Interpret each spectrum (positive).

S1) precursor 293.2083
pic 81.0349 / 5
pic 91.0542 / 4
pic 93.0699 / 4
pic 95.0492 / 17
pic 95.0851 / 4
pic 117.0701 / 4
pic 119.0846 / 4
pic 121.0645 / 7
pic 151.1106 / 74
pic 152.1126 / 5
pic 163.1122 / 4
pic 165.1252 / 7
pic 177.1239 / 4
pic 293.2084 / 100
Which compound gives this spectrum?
Tentative formulas, best first: C13H29N2O5+ (score 0.83, explains 92%). The first would be C13H28N2O5 as [M+H]+. If C13H29N2O5+: fragments: 177.1239 C7H17N2O3+, 165.1252 C6H17N2O3+, 163.1122 C11H15O+, 151.1106 C5H15N2O3+, 121.0645 C8H9O+, 119.0846 C9H11+, 117.0701 C9H9+, 95.0851 C7H11+, 95.0492 C6H7O+, 93.0699 C7H9+, 91.0542 C7H7+, 81.0349 C5H5O+. Retention 6.3 min.

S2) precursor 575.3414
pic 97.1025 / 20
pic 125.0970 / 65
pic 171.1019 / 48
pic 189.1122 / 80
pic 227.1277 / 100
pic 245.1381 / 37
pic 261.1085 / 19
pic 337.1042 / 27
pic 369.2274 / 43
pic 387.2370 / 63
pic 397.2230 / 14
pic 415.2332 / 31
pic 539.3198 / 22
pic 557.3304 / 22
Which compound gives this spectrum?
Tentative composition C29H51O11+. Retention 5.7 min.
Annotated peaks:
- 97.1025: C7H13+
- 125.0970: C8H13O+
- 171.1019: C9H15O3+
- 189.1122: C9H17O4+
- 227.1277: C12H19O4+
- 245.1381: C12H21O5+
- 369.2274: C20H33O6+
- 387.2370: C20H35O7+
- 397.2230: C21H33O7+
- 415.2332: C21H35O8+
- 539.3198: C29H47O9+ (loss of 2 H2O)
- 557.3304: C29H49O10+ (loss of H2O)

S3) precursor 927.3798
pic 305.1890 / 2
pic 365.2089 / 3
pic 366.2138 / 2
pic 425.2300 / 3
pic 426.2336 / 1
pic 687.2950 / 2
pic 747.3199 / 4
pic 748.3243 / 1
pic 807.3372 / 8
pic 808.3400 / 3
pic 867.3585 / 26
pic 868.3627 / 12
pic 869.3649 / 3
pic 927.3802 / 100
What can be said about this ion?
Neutral losses: C2H4O2 to 867.3585, C6H12O6 to 747.3199. Retention 5.9 min.

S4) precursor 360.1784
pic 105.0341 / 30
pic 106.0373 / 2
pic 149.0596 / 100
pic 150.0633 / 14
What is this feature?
Tentative composition C20H26NO5+. A better scan would help confirm this. Confidence 0.83. Retention 6.0 min.
Annotated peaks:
- 105.0341: C7H5O+
- 149.0596: C9H9O2+

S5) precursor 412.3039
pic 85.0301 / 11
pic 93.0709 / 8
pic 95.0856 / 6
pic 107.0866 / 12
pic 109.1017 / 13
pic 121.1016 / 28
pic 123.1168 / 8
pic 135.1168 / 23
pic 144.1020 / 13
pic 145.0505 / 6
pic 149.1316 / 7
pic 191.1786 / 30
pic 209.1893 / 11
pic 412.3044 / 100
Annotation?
Composition C23H42NO5+; not identified further. Confidence 0.97. Retention 6.0 min.
Annotated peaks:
- 85.0301: C4H5O2+
- 93.0709: C7H9+
- 95.0856: C7H11+
- 107.0866: C8H11+
- 109.1017: C8H13+
- 121.1016: C9H13+
- 123.1168: C9H15+
- 135.1168: C10H15+
- 144.1020: C7H14NO2+
- 145.0505: C6H9O4+
- 209.1893: C14H25O+
- 412.3044: C23H42NO5+ (precursor)

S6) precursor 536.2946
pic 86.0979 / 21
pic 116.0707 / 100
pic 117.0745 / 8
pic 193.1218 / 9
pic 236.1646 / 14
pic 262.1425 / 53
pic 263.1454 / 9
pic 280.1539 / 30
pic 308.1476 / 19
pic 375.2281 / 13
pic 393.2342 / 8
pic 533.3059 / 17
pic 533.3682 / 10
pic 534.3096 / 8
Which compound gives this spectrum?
Fragments with one fitting formula: 116.0707 C5H10NO2+, 86.0979 C5H12N+. Often a marker: 86.0979 (leucine or isoleucine immonium); isomers are possible. Retention 5.8 min.

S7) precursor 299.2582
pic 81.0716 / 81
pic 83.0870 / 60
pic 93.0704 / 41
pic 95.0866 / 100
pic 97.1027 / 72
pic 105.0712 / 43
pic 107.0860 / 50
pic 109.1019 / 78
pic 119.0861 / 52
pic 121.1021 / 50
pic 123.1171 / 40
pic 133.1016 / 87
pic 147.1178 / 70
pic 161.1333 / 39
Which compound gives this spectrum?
A weak lead: FA 18:1;O, C18H34O3, [M+H]+. Confidence 0.51. Retention 5.7 min.
Annotated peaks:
- 81.0716: C6H9+
- 83.0870: C6H11+
- 93.0704: C7H9+
- 95.0866: C7H11+
- 97.1027: C7H13+
- 105.0712: C8H9+
- 107.0860: C8H11+
- 109.1019: C8H13+
- 119.0861: C9H11+
- 121.1021: C9H13+
- 123.1171: C9H15+
- 133.1016: C10H13+
- 147.1178: C11H15+
- 161.1333: C12H17+

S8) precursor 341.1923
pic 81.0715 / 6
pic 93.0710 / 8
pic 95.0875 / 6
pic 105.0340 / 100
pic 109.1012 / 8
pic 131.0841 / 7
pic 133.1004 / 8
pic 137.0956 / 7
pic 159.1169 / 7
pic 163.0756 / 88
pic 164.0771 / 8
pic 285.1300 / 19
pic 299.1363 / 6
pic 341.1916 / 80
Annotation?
Tentative formulas, best first: C17H29N2O3S+ (score 0.17, explains 90%). Neutral losses: C4H8 to 285.1300. Fragments with one fitting formula: 95.0875 C7H11+, 81.0715 C6H9+. Retention 5.9 min.

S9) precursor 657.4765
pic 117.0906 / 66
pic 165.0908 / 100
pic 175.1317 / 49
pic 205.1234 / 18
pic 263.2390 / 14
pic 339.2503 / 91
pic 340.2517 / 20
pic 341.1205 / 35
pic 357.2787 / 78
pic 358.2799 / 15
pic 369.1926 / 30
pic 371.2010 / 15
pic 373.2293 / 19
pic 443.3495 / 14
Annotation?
Tentative composition C40H65O7+. Confidence 0.53. Retention 5.9 min.
Annotated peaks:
- 117.0906: C6H13O2+
- 165.0908: C10H13O2+
- 205.1234: C13H17O2+
- 263.2390: C18H31O+
- 357.2787: C24H37O2+
- 369.1926: C19H29O7+
- 373.2293: C19H33O7+

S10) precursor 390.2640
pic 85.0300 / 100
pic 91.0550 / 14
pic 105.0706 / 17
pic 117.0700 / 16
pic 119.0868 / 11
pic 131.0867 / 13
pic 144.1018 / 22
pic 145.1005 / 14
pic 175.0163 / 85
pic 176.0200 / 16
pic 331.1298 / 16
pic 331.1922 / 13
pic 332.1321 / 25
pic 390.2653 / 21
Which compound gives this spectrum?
Likely formula C23H35NO4 ([M+H]+, ion C23H36NO4+). Likely class: Fatty Acyls. Confidence 0.72. Retention 5.7 min.
Annotated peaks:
- 85.0300: C4H5O2+
- 91.0550: C7H7+
- 105.0706: C8H9+
- 117.0700: C9H9+
- 119.0868: C9H11+
- 131.0867: C10H11+
- 144.1018: C7H14NO2+
- 145.1005: C11H13+
- 331.1922: C20H27O4+ (loss of C3H9N)
- 390.2653: C23H36NO4+ (precursor)

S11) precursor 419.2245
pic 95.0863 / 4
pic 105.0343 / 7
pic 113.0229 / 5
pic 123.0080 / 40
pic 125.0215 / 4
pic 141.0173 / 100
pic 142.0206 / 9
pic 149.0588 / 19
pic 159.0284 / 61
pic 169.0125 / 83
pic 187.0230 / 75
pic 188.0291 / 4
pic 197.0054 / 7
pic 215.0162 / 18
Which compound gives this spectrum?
Tentative composition C20H35O9+. Retention 6.1 min.

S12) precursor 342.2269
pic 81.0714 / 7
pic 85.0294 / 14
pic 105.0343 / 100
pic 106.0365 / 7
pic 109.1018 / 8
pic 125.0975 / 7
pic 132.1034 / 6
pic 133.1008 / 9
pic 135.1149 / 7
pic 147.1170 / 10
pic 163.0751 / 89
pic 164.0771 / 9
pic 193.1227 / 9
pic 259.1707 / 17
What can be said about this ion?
Likely formula C18H28O5 ([M+NH4]+, ion C18H32NO5+). Confidence 0.82. Retention 5.9 min.
Candidates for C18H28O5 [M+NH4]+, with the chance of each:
- 2-[2-(2-ethoxypropoxy)propoxy]propyl benzoate, CCOC(C)COC(C)COC(C)COC(=O)c1ccccc1 24%
- CC(C)OCC(C)OCCOCC(C)OC(=O)c1ccccc1 5%
- not listed 71%
Annotated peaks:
- 81.0714: C6H9+
- 85.0294: C4H5O2+
- 105.0343: C7H5O+
- 109.1018: C8H13+
- 125.0975: C8H13O+
- 133.1008: C10H13+
- 147.1170: C11H15+
- 163.0751: C10H11O2+
- 193.1227: C12H17O2+
- 259.1707: C17H23O2+ (loss of CH9NO3)

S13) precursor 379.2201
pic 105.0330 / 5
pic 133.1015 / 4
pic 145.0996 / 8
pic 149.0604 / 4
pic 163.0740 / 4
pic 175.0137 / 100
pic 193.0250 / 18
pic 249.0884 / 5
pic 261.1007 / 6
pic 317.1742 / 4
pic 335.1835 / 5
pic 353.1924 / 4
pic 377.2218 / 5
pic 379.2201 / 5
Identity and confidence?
Unassigned. Retention 6.4 min.

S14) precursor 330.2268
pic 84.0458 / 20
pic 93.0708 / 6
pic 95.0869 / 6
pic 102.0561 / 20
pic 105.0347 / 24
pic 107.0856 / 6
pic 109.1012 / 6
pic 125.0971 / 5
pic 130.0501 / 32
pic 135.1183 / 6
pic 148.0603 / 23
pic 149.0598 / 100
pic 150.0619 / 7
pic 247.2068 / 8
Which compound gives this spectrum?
Fragments with one fitting formula: 102.0561 C4H8NO2+, 95.0869 C7H11+, 84.0458 C4H6NO+. Often a marker: 84.0458 (glutamate or glutamine fragment); isomers are possible. Retention 5.9 min.

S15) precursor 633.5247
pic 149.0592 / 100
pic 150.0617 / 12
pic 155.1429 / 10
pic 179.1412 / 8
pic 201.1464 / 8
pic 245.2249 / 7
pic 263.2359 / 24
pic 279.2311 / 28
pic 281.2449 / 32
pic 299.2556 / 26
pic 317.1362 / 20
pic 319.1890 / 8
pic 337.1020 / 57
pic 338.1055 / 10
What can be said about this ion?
Tentative composition C36H73O8+. Confidence 0.89. Retention 6.1 min.
Candidates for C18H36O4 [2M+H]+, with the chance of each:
- 9,10-Dihydroxystearic acid, CCCCCCCCC(O)C(O)CCCCCCCC(=O)O 30%
- 1-[(2S,5R)-5-ethyloxolan-2-yl]dodecane-1,4,5-triol, CCCCCCCC(O)C(O)CCC(O)C1CCC(CC)O1 6%
- 10,11-dihydroxy stearic acid, CCCCCCCC(O)C(O)CCCCCCCCC(=O)O 3%
- 8,11-dihydroxyoctadecanoic acid, CCCCCCCC(O)CCC(O)CCCCCCC(=O)O 3%
- not listed 58%
Annotated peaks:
- 149.0592: C9H9O2+
- 155.1429: C10H19O+
- 263.2359: C18H31O+
- 279.2311: C18H31O2+

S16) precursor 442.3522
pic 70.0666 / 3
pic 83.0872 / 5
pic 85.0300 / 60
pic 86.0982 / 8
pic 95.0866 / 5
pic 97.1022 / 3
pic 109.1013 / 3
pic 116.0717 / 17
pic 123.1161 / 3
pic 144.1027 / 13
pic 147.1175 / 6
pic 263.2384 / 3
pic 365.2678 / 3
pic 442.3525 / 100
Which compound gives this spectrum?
Likely formula C25H47NO5 ([M+H]+, ion C25H48NO5+). Likely class: Fatty Acyls. Confidence 0.89. Retention 5.7 min.
Annotated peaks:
- 70.0666: C4H8N+
- 83.0872: C6H11+
- 85.0300: C4H5O2+
- 86.0982: C5H12N+
- 95.0866: C7H11+
- 97.1022: C7H13+
- 109.1013: C8H13+
- 116.0717: C5H10NO2+
- 123.1161: C9H15+
- 144.1027: C7H14NO2+
- 147.1175: C11H15+
- 263.2384: C18H31O+
- 365.2678: C22H37O4+ (loss of C3H11NO)
- 442.3525: C25H48NO5+ (precursor)

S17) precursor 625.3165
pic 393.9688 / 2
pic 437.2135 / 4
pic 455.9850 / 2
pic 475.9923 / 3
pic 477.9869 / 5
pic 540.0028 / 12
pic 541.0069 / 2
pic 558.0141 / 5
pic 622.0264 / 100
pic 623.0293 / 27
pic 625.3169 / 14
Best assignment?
Tentative composition C30H50NaO12+. A better scan would help confirm this. Much of the strong signal is not assigned to this ion. Retention 5.8 min.

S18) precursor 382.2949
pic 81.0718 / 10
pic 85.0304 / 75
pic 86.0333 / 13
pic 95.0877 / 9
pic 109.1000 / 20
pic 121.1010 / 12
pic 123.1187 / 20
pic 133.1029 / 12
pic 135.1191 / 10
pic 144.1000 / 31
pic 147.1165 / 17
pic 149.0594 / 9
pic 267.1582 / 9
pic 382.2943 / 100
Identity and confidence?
Tentative composition C22H40NO4+. Confidence 0.64. Retention 5.7 min.
Annotated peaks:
- 81.0718: C6H9+
- 85.0304: C4H5O2+
- 95.0877: C7H11+
- 121.1010: C9H13+
- 123.1187: C9H15+
- 133.1029: C10H13+
- 135.1191: C10H15+
- 147.1165: C11H15+
- 149.0594: C9H9O2+
- 267.1582: C15H23O4+
- 382.2943: C22H40NO4+ (precursor)

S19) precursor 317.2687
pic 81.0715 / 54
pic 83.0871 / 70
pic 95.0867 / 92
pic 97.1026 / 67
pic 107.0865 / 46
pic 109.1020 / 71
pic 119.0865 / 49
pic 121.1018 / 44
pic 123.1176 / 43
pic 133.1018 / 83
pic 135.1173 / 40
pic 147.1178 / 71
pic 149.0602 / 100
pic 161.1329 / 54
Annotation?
Composition C18H37O4+; not identified further. Likely class: Fatty Acyls. Confidence 0.98. Retention 5.7 min.
Annotated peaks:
- 81.0715: C6H9+
- 83.0871: C6H11+
- 95.0867: C7H11+
- 97.1026: C7H13+
- 107.0865: C8H11+
- 109.1020: C8H13+
- 119.0865: C9H11+
- 121.1018: C9H13+
- 123.1176: C9H15+
- 133.1018: C10H13+
- 135.1173: C10H15+
- 147.1178: C11H15+
- 161.1329: C12H17+

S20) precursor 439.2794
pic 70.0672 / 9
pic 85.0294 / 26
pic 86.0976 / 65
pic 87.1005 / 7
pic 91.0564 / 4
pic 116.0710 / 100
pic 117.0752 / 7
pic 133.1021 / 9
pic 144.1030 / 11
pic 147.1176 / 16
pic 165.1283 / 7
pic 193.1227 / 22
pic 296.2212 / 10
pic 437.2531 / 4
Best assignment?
Tentative composition C23H39N2O6+. Confidence 0.86. Retention 5.7 min.
Candidates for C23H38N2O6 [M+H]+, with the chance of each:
- CCC(C)C(NC(=O)CC1CCC(=O)C1CCCCCO)C(=O)N1CCCC1C(=O)O (in silico) 17%
- not listed 83%
Annotated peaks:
- 70.0672: C4H8N+
- 85.0294: C4H5O2+
- 86.0976: C5H12N+
- 91.0564: C7H7+
- 116.0710: C5H10NO2+
- 133.1021: C10H13+
- 144.1030: C7H14NO2+
- 147.1176: C11H15+
- 165.1283: C11H17O+
- 193.1227: C12H17O2+
- 296.2212: C17H30NO3+

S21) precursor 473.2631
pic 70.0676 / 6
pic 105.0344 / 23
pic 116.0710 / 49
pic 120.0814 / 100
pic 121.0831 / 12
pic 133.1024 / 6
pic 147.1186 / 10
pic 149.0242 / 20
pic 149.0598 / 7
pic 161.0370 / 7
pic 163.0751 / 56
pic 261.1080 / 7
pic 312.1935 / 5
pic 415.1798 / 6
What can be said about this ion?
Tentative composition C26H37N2O6+. A better scan would help confirm this. Confidence 0.71. Retention 5.8 min.
Annotated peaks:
- 70.0676: C4H8N+
- 105.0344: C7H5O+
- 116.0710: C5H10NO2+
- 120.0814: C8H10N+
- 133.1024: C10H13+
- 147.1186: C11H15+
- 149.0242: C8H5O3+
- 149.0598: C9H9O2+
- 161.0370: C8H5N2O2+
- 163.0751: C10H11O2+
- 261.1080: C10H17N2O6+

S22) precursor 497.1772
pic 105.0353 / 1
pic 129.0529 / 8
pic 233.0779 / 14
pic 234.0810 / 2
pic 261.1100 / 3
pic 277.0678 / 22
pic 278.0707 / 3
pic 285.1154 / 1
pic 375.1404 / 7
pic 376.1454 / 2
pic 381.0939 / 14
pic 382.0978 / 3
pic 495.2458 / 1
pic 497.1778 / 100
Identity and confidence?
Likely formula C25H30O9 ([M+Na]+, ion C25H30NaO9+). Likely class: Benzene and substituted derivatives. Confidence 0.89. Retention 5.7 min.
Annotated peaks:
- 105.0353: C7H5O+
- 129.0529: C4H10NaO3+
- 233.0779: C11H14NaO4+
- 261.1100: C13H18NaO4+
- 277.0678: C12H14NaO6+
- 375.1404: C18H24NaO7+
- 381.0939: C19H18NaO7+
- 497.1778: C25H30NaO9+ (precursor)

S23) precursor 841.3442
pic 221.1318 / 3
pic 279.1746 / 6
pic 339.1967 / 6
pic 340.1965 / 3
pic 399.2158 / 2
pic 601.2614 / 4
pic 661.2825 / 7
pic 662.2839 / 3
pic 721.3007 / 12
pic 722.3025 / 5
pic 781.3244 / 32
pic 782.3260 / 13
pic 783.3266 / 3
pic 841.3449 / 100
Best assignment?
Neutral losses: C2H4O2 to 781.3244, C6H12O6 to 661.2825. Retention 5.8 min.

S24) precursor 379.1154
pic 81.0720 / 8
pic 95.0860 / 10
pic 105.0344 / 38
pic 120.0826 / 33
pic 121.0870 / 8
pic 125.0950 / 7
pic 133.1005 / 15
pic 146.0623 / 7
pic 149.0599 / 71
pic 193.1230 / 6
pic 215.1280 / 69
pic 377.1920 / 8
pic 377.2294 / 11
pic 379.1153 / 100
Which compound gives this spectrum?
Tentative formulas, best first: C17H19N2O8+ (score 0.15, explains 78%). Fragments with one fitting formula: 81.0720 C6H9+. Retention 5.6 min.

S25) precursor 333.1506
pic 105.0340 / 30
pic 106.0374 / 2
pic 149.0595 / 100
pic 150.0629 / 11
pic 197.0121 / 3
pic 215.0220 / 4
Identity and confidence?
Tentative formulas, best first: C14H25N2O5S+ (score 0.08, explains 86%). Retention 6.0 min.

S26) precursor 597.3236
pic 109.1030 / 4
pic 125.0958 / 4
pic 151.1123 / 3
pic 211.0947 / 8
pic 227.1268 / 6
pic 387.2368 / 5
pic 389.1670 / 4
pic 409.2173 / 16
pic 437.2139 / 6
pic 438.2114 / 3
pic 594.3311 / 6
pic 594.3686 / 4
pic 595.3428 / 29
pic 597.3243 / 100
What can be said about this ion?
Composition C29H50NaO11+; not identified further. A better scan would help confirm this. Retention 5.8 min.

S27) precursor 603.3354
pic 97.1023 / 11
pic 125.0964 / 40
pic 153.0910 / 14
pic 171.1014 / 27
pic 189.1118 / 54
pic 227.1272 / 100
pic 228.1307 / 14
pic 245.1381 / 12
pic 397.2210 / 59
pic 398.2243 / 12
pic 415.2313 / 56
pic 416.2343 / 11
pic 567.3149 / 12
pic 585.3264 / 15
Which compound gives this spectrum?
Tentative composition C30H51O12+. This ion alone may not settle the call. Confidence 0.89. Retention 5.8 min.
Annotated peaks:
- 97.1023: C7H13+
- 125.0964: C8H13O+
- 153.0910: C9H13O2+
- 171.1014: C9H15O3+
- 189.1118: C9H17O4+
- 227.1272: C12H19O4+
- 245.1381: C12H21O5+
- 397.2210: C21H33O7+
- 415.2313: C21H35O8+
- 567.3149: C30H47O10+ (loss of 2 H2O)
- 585.3264: C30H49O11+ (loss of H2O)

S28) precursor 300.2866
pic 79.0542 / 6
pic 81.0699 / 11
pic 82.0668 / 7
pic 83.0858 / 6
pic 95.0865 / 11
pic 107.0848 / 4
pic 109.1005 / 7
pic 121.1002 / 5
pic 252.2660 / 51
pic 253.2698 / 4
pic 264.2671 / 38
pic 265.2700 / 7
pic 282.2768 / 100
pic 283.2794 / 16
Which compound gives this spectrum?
Neutral losses: H2O to 282.2768, 2 H2O to 264.2671. Fragments with one fitting formula: 83.0858 C6H11+, 82.0668 C5H8N+. Retention 6.3 min.

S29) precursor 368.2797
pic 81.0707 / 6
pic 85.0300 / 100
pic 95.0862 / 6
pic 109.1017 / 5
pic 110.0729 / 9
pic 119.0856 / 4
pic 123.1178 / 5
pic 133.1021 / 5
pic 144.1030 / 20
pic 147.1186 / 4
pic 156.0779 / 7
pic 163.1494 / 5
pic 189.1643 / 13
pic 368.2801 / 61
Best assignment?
Tentative composition C21H38NO4+. A better scan would help confirm this. Confidence 0.80. Retention 5.7 min.
Annotated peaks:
- 81.0707: C6H9+
- 85.0300: C4H5O2+
- 95.0862: C7H11+
- 109.1017: C8H13+
- 119.0856: C9H11+
- 123.1178: C9H15+
- 133.1021: C10H13+
- 144.1030: C7H14NO2+
- 147.1186: C11H15+
- 163.1494: C12H19+
- 189.1643: C14H21+
- 368.2801: C21H38NO4+ (precursor)

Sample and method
Sample origin: Homo sapiens
Instrument: maXis
Preparation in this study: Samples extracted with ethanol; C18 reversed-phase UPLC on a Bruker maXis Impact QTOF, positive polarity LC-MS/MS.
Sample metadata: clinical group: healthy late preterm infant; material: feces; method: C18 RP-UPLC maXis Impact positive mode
